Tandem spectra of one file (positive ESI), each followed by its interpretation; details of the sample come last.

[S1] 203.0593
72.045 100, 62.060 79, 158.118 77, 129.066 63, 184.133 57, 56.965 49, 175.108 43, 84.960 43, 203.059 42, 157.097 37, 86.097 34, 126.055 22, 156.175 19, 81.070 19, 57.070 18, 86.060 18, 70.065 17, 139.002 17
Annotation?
Reads as calcium adduct ion (CaC7H15O4+). This scan alone may not settle the call. (p = 0.70). Observed at 108 s.

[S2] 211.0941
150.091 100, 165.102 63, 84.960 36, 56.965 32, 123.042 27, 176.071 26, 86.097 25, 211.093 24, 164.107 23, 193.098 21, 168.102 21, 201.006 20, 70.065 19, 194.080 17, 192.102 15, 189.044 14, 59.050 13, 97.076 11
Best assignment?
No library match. No formula scored well. By mass alone: 70.065 C4H8N+, 59.050 C3H7O+. Observed at 108 s.

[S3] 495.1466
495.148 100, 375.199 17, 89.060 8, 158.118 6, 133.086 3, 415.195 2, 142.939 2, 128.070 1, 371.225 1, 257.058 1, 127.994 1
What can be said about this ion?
Ion formula probably C21H28NaO12+. This scan alone may not settle the call. Observed at 108 s.

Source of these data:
Organism or sample type: Homo sapiens
Acquired on: Q Exactive
Study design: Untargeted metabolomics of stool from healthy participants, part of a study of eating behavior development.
Method: C18 RP-UHPLC, Q Exactive, positive mode
Extract: ethanol-water (9:1)
Material: stool
Clinical group: healthy
Title: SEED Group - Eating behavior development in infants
